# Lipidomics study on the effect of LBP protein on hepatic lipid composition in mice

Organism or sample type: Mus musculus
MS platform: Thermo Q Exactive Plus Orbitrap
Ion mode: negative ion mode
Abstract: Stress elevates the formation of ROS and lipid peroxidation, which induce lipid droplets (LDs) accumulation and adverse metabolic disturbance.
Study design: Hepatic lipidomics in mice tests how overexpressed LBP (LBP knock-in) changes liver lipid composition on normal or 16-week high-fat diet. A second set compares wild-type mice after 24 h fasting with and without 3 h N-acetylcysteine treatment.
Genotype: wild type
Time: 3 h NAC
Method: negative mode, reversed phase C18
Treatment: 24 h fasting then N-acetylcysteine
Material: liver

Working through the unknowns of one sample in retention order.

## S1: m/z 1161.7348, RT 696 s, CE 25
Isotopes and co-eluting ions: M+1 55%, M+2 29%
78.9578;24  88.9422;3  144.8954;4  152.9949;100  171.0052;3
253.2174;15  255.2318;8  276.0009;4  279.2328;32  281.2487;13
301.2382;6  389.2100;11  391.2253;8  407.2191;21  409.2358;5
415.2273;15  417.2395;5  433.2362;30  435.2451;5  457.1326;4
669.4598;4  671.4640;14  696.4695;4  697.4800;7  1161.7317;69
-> Ion formula probably C61H111O16P2-.

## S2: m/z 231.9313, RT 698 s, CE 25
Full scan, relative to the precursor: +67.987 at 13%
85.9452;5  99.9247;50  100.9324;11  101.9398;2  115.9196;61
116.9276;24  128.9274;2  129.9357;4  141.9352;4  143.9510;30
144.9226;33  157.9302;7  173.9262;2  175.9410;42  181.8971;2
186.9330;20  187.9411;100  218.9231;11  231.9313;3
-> Likely inorganic or metal-containing ion.

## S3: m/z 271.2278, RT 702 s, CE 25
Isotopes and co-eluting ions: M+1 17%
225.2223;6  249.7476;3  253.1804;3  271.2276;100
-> Ion formula C16H31O3-; adduct and structure open.

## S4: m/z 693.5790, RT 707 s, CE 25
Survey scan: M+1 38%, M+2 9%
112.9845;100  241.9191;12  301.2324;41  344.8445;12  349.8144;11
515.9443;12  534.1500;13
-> Likely inorganic or metal-containing ion.

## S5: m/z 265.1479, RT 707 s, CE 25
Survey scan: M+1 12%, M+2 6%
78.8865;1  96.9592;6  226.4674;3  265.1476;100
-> Likely inorganic or metal-containing ion. This scan alone may not settle the call.

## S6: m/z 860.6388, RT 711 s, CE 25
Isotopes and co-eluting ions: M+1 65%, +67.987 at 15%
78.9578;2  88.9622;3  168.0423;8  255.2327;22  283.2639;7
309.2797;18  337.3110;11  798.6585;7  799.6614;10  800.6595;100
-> Ion formula probably C47H91NO10P-.

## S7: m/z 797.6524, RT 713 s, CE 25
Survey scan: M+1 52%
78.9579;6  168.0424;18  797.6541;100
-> Likely the lipid SM 41:2;O2 (C46H91N2O6P, [M-H]-).

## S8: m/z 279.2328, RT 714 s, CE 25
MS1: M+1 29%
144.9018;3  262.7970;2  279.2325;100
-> Ion formula probably C18H31O2-. This scan alone may not settle the call.

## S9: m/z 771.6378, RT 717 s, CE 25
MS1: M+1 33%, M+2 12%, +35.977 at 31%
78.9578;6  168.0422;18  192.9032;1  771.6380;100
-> Likely the lipid SM 39:1;O2 (C44H89N2O6P, [M-H]-).

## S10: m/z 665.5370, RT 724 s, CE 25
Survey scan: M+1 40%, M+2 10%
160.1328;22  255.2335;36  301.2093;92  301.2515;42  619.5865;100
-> Ion formula probably C40H73O7-. This scan alone may not settle the call. Much of the strong signal is not assigned to this ion.

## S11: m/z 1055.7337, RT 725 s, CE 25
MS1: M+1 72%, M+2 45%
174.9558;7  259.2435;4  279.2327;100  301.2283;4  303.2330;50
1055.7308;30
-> Ion C62H104O11P-, likely [M-H]- of C62H105O11P; structure open. Class: Glycerophospholipids.
Chance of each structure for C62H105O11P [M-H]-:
  CCC=CCC=CCC=CCC=CCCCCCCC(=O)OC(COC(=O)CCCCCCCC=CCC=CCCCCC)COP(=O)(O)OCC(CO)OC(=O)CCCCCCCC=CCC=CCCCCC 30%
  CCC=CCC=CCC=CCC=CCCCCCCC(=O)OCC(COP(=O)(O)OCC(CO)OC(=O)CCCCCCCC=CCC=CCCCCC)OC(=O)CCCCCCCC=CCC=CCCCCC 22%
  none of these 48%

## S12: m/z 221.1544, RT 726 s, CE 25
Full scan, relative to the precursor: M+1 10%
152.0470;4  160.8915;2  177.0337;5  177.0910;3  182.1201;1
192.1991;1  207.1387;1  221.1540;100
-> Ion formula C14H21O2-; adduct and structure open. May be an in-source fragment.

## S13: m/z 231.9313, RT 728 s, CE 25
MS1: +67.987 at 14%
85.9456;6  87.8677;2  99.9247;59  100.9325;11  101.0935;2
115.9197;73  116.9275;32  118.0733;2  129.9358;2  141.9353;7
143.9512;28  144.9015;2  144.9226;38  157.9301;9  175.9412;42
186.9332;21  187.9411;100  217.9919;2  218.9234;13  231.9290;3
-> Likely inorganic or metal-containing ion.

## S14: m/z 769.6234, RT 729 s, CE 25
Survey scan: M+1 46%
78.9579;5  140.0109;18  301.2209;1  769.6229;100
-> Ion C44H86N2O6P-, likely [M-H]- of C44H87N2O6P; structure open. Class: Organic phosphoric acids and derivatives.

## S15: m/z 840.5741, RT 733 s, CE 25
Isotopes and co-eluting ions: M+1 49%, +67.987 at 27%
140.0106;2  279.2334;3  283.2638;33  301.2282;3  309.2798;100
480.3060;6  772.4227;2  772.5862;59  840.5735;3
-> A weak lead: PE 38:1, C43H84NO8P, [M-H+HCOONa]-. Another ion of the same compound would help confirm this.
